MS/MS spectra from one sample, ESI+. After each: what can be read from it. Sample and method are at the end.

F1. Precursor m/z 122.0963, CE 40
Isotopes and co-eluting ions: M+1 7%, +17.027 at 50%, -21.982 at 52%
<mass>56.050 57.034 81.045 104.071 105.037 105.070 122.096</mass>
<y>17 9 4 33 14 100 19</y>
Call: Likely formula C8H11N ([M+H]+, ion C8H12N+). Class: Benzene and substituted derivatives. (p = 0.87). Observed at 25.3 min.
Peak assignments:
- 56.050 C3H6N+
- 105.070 C8H9+
- 122.096 precursor
Chance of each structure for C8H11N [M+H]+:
- 0.27 Phenethylamine, NCCc1ccccc1
- 0.04 2,6-Xylidine, Cc1cccc(C)c1N
- 0.69 other

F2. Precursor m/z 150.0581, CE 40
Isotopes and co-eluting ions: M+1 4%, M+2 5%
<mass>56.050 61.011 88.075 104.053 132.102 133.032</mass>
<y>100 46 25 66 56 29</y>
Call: [M+H]+ of C5H11NO2S; best candidate, uncertain: Methionine, CSCCC(N)C(=O)O. Class: Carboxylic acids and derivatives. (p = 0.53). Observed at 25.3 min.
Peak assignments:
- 56.050 C3H6N+
- 61.011 C2H5S+
- 88.075 C4H10NO+
- 104.053 C4H10NS+
- 133.032 C5H9O2S+
Chance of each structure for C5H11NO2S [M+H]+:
- 0.53 Methionine, CSCCC(N)C(=O)O
- 0.47 other

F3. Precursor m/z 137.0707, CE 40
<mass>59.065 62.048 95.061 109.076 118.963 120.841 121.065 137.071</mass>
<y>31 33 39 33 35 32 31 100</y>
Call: Ion formula C7H9N2O+; adduct and structure open. The spectrum may be mixed. Observed at 25.2 min.

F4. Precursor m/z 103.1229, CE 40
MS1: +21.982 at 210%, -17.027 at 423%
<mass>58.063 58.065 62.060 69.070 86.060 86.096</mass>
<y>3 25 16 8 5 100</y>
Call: [M+H]+ of C5H14N2, probably Cadaverine, NCCCCCN. Class: Organonitrogen compounds. (p = 0.72). Observed at 25.3 min.
Peak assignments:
- 58.065 C3H8N+
- 86.096 C5H12N+
Chance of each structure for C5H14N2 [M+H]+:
- 0.72 Cadaverine, NCCCCCN
- 0.28 other

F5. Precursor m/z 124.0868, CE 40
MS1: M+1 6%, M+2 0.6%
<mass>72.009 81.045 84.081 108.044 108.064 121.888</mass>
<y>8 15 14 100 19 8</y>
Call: Best ion formula, uncertain: C6H10N3+. Much of the strong signal is not assigned to this ion. Observed at 25.3 min.

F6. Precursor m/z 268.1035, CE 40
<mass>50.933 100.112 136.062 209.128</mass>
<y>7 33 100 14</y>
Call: Likely formula C10H13N5O4 ([M+H]+, ion C10H14N5O4+). (p = 0.78). Observed at 25.3 min.
Peak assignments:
- 136.062 C5H6N5+
Chance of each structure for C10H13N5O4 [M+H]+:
- 0.30 Adenosine, Nc1ncnc2c1ncn2C1OC(CO)C(O)C1O
- 0.05 2-(hydroxymethyl)-5-(2-imino-1H-purin-9-yl)oxolane-3,4-diol, N=c1nc2c(c[nH]1)ncn2C1OC(CO)C(O)C1O
- 0.65 other

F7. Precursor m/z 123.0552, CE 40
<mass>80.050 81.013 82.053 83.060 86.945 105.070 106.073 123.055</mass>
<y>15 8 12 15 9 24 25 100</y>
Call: Ion formula C6H7N2O+; adduct and structure open. The spectrum may be mixed. Observed at 25.3 min.

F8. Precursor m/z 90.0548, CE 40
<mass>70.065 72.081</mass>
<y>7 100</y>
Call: Ion formula C3H8NO2+; adduct and structure open. Much of the strong signal is not assigned to this ion. The spectrum may be mixed. Observed at 25.2 min.

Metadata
Organism: Mus musculus
Acquired on: Thermo Q Exactive Orbitrap
Preparation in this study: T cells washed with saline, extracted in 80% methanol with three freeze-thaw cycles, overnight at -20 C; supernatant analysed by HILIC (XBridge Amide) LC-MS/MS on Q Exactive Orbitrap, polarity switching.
Material: T cells
Extract: 80% methanol
Sample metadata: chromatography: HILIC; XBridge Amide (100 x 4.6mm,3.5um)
